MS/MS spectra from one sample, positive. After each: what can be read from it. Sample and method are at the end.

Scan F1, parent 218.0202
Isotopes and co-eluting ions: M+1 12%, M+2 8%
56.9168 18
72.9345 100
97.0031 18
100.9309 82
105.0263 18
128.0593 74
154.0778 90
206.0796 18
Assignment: Likely inorganic or metal-containing ion. This scan alone may not settle the call. Estimated probability 0.78. Observed at 36 s. Collision energy 20.

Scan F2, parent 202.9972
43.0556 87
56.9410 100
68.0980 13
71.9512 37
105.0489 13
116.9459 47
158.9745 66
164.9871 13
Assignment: Likely inorganic or metal-containing ion. Estimated probability 0.65. Observed at 36 s. Collision energy 20.

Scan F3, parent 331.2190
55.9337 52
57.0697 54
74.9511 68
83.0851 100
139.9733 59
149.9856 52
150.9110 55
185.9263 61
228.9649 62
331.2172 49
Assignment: Small ions: 83.0851 C6H11+, 57.0697 C4H9+. No confident formula. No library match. Observed at 37 s. Collision energy 20.

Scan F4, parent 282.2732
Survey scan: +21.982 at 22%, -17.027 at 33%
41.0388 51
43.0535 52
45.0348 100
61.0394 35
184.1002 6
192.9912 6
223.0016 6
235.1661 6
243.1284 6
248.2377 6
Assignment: Small ions: 45.0348 C2H5O+, 43.0535 C3H7+, 41.0388 C3H5+. No confident formula. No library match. Observed at 37 s. Collision energy 20.

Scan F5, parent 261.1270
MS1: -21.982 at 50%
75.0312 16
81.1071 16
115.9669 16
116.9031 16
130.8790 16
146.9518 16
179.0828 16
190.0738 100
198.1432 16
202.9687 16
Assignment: Ion formula probably C10H22NaO6+. Another ion of the same compound would help confirm this. Some main peaks are unassigned, so the spectrum may be mixed. Observed at 37 s. Collision energy 20.

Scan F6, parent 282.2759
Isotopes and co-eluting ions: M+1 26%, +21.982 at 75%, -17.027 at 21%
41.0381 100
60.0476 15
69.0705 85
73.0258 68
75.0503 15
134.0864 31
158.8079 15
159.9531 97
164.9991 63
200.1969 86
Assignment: Ion formula probably C18H36NO+. This scan alone may not settle the call. Some main peaks are unassigned, so the spectrum may be mixed. Observed at 38 s. Collision energy 20.

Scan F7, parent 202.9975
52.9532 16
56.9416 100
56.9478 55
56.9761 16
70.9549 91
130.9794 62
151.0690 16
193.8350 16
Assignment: Likely inorganic or metal-containing ion. Estimated probability 0.65. Observed at 38 s. Collision energy 20.

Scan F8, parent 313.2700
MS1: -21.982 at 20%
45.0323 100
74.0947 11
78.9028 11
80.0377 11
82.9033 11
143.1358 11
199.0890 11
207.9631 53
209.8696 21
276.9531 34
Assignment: Small ions: 74.0947 C4H12N+, 45.0323 C2H5O+. No confident formula. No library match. Observed at 38 s. Collision energy 20.

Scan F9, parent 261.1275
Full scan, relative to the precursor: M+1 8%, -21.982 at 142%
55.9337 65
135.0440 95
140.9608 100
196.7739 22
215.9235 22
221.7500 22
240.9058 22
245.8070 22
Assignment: Ion formula probably C10H22NaO6+. Another ion of the same compound would help confirm this. Some main peaks are unassigned, so the spectrum may be mixed. Observed at 38 s. Collision energy 20.

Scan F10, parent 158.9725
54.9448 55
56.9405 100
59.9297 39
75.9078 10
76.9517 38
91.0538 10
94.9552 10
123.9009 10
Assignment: Likely inorganic or metal-containing ion. Estimated probability 0.65. Observed at 38 s. Collision energy 20.

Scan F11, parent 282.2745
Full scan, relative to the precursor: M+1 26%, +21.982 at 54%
43.0534 43 C3H7+
45.0333 100 C2H5O+
81.9245 5
131.8734 5
136.1234 5
153.1937 5
170.0482 5
208.9255 5
225.2139 13
282.2784 27 C18H36NO+ (precursor)
Assignment: Ion formula probably C18H36NO+. This scan alone may not settle the call. Estimated probability 0.85. Observed at 38 s. Collision energy 20.

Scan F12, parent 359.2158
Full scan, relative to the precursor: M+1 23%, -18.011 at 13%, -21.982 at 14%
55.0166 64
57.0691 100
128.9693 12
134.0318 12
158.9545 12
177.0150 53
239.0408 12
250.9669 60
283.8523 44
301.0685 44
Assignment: Small ions: 57.0691 C4H9+, 55.0166 C3H3O+. No confident formula. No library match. Observed at 39 s. Collision energy 20.

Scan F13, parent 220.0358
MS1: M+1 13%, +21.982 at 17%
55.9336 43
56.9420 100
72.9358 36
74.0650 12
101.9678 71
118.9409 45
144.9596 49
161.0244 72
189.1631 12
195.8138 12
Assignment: Likely inorganic or metal-containing ion. Estimated probability 0.65. Observed at 39 s. Collision energy 20.

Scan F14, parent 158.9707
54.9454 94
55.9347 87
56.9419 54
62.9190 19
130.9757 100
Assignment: Likely inorganic or metal-containing ion. Estimated probability 0.65. Observed at 39 s. Collision energy 20.

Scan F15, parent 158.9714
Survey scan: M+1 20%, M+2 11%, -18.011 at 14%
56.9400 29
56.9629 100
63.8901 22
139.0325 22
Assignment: Likely inorganic or metal-containing ion. Estimated probability 0.65. Observed at 40 s. Collision energy 20.

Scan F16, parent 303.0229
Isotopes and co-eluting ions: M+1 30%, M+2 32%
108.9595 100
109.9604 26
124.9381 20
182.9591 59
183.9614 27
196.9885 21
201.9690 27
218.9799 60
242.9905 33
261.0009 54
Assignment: Likely inorganic or metal-containing ion. Estimated probability 0.80. Observed at 40 s. Collision energy 20.

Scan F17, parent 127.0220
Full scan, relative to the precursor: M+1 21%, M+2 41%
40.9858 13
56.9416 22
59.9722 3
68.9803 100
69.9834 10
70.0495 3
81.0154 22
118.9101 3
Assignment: Likely inorganic or metal-containing ion. Estimated probability 0.65. Observed at 40 s. Collision energy 20.

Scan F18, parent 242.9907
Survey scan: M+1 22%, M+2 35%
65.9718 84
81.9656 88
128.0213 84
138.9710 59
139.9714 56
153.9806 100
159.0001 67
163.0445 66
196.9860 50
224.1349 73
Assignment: Likely inorganic or metal-containing ion. Estimated probability 0.65. Observed at 40 s. Collision energy 20.

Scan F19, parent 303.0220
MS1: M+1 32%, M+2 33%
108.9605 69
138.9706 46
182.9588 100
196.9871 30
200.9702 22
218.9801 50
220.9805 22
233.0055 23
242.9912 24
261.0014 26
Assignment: Likely inorganic or metal-containing ion. Estimated probability 0.80. Observed at 40 s. Collision energy 20.

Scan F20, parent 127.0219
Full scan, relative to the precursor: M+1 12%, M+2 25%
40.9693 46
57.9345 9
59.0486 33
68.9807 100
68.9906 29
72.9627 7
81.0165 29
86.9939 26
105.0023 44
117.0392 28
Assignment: Likely magnesium adduct ion: MgC4H7O3+. Estimated probability 0.72. Observed at 41 s. Collision energy 20.

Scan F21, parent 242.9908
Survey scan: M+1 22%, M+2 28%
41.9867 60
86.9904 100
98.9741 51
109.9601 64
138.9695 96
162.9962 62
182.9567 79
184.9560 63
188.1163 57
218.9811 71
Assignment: Likely inorganic or metal-containing ion. Estimated probability 0.65. Observed at 41 s. Collision energy 20.

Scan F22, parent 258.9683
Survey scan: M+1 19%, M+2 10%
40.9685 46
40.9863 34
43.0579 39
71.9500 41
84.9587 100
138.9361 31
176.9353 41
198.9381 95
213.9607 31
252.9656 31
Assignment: Likely inorganic or metal-containing ion. Estimated probability 0.65. Observed at 41 s. Collision energy 20.

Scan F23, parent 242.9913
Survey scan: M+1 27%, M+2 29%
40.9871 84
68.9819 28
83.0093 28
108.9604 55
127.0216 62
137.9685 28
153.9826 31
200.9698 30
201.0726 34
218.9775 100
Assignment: Likely inorganic or metal-containing ion. Estimated probability 0.65. Observed at 41 s. Collision energy 20.

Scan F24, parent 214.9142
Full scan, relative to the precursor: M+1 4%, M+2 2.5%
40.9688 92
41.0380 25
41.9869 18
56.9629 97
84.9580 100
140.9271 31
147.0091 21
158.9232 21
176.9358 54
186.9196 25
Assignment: Likely inorganic or metal-containing ion. Estimated probability 0.80. Observed at 41 s. Collision energy 20.

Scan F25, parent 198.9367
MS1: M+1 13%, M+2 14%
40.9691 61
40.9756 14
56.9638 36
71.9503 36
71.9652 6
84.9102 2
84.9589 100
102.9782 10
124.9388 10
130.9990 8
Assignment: Likely inorganic or metal-containing ion. Estimated probability 0.80. Observed at 41 s. Collision energy 20.

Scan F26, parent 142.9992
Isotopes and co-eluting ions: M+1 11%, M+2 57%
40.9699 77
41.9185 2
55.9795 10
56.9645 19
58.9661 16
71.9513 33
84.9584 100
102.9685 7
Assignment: Likely inorganic or metal-containing ion. Estimated probability 0.80. Observed at 41 s. Collision energy 20.

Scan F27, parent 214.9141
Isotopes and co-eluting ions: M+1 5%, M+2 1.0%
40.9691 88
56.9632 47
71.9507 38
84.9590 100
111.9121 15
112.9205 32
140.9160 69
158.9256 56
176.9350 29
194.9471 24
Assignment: Likely inorganic or metal-containing ion. Estimated probability 0.80. Observed at 42 s. Collision energy 20.

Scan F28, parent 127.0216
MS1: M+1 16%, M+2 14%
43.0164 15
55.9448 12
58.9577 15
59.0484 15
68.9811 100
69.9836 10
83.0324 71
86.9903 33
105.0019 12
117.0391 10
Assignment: Likely magnesium adduct ion: MgC4H7O3+. Estimated probability 0.72. Observed at 42 s. Collision energy 20.

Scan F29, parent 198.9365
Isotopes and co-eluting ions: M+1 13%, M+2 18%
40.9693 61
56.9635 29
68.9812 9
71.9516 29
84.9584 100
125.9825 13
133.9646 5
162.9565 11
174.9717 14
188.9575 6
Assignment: Likely inorganic or metal-containing ion. Estimated probability 0.80. Observed at 42 s. Collision energy 20.

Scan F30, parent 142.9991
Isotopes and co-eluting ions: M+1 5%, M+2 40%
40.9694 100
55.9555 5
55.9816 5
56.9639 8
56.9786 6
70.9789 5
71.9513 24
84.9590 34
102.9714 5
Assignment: Likely inorganic or metal-containing ion. Estimated probability 0.80. Observed at 42 s. Collision energy 20.

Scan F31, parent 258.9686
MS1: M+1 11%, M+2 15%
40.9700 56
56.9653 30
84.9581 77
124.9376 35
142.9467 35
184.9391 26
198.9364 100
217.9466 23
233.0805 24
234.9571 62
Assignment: Likely inorganic or metal-containing ion. Estimated probability 0.65. Observed at 42 s. Collision energy 20.

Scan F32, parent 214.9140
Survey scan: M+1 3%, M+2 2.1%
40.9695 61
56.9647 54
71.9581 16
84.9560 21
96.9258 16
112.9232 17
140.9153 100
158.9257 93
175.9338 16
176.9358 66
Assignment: Likely inorganic or metal-containing ion. Estimated probability 0.80. Observed at 42 s. Collision energy 20.

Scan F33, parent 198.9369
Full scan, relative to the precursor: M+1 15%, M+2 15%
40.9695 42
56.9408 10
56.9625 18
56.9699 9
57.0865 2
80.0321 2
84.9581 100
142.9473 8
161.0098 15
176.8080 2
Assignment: Likely inorganic or metal-containing ion. Estimated probability 0.80. Observed at 42 s. Collision energy 20.

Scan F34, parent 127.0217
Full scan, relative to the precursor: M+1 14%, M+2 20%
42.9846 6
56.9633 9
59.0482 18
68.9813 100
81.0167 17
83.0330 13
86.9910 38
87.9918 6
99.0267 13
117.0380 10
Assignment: Likely magnesium adduct ion: MgC4H7O3+. Estimated probability 0.72. Observed at 42 s. Collision energy 20.

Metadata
Sample origin: Homo sapiens
MS platform: Bruker TIMS tof MS
Study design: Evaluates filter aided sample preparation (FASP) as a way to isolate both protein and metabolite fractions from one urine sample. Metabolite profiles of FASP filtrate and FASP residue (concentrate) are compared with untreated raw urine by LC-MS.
Sample metadata: extract: untreated raw urine; material: urine; chromatography: Reversed phase; Bruker Intensity Solo 1.8 C18-2 (2.1 × 100 mm 1.8 μm 90 Å); sample source: Urine; factor: Metabolite peak Area
Project: Evaluation of FASP protocol for a mass spectrometry based multiomics analysis of urine sample
Accession: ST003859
